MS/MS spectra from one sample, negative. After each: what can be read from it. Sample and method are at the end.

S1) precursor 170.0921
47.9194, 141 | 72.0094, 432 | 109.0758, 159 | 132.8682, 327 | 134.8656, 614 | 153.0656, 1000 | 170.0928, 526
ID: Neutral losses: NH3 to 153.0656. Retention 450 s. CE 77.

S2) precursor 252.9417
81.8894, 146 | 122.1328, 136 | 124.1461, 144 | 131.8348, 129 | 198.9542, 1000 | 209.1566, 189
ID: Likely inorganic or metal-containing ion. This scan alone may not settle the call. Confidence 0.78. The spectrum may be mixed. Retention 450 s. CE 77.

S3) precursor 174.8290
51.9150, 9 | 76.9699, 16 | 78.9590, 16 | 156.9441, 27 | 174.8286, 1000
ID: Likely inorganic or metal-containing ion. This scan alone may not settle the call. Confidence 0.78. Retention 451 s. CE 77.

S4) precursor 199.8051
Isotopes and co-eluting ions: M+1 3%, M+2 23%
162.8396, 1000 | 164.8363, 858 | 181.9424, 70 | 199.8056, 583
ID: Likely inorganic or metal-containing ion. This scan alone may not settle the call. Confidence 0.78. Retention 451 s. CE 77.

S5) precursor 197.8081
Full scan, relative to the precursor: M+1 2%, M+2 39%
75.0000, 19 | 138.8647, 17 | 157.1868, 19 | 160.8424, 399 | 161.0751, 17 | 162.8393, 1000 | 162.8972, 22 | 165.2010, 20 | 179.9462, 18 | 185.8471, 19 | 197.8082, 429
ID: Likely inorganic or metal-containing ion. This scan alone may not settle the call. Confidence 0.78. Retention 453 s. CE 77.

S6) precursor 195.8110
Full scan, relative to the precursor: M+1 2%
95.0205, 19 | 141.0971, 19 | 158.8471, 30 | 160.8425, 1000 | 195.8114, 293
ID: Likely inorganic or metal-containing ion. Confidence 0.65. Retention 453 s. CE 77.

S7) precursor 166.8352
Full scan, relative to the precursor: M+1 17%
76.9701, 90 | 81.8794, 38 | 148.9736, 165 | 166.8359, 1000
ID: Likely inorganic or metal-containing ion. This scan alone may not settle the call. Confidence 0.78. Retention 453 s. CE 77.

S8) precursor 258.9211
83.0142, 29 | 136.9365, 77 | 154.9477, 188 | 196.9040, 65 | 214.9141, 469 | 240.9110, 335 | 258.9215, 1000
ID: Likely inorganic or metal-containing ion. Confidence 0.80. Retention 453 s. CE 77.

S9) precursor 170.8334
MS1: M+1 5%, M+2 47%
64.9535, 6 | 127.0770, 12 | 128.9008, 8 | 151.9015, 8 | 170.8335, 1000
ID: Likely inorganic or metal-containing ion. Confidence 0.65. Retention 454 s. CE 77.

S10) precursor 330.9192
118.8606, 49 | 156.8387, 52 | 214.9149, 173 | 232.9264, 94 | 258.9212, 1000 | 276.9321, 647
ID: Likely inorganic or metal-containing ion. Confidence 0.80. Retention 454 s. CE 77.

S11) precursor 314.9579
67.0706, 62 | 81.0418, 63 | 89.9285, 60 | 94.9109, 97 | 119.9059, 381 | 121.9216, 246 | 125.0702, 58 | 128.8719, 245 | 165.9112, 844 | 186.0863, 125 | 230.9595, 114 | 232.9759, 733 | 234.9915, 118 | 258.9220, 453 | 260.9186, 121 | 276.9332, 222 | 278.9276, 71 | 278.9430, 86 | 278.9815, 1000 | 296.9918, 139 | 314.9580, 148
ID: Likely inorganic or metal-containing ion. Confidence 0.80. Retention 454 s. CE 77.

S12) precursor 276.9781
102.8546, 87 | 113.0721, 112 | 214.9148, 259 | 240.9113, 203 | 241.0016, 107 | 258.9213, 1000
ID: Likely inorganic or metal-containing ion. Confidence 0.80. Retention 454 s. CE 77.

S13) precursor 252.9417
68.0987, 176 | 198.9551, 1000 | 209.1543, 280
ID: Likely inorganic or metal-containing ion. This scan alone may not settle the call. Confidence 0.78. The spectrum may be mixed. Retention 454 s. CE 77.

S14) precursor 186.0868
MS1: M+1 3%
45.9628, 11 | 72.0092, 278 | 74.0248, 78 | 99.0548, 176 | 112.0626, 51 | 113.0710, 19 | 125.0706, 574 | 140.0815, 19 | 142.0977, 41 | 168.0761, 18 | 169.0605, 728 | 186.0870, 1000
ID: Neutral losses: NH3 to 169.0605. Retention 454 s. CE 77.

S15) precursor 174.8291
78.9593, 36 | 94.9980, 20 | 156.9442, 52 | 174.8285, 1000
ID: Likely inorganic or metal-containing ion. This scan alone may not settle the call. Confidence 0.78. Retention 454 s. CE 77.

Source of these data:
Species: Escherichia coli
Acquired on: Thermo Orbitrap Exploris 240
Strain: clinical isolate
Dose: 4x MIC
Time: 0 h
Material: bacterial cell pellet
Title: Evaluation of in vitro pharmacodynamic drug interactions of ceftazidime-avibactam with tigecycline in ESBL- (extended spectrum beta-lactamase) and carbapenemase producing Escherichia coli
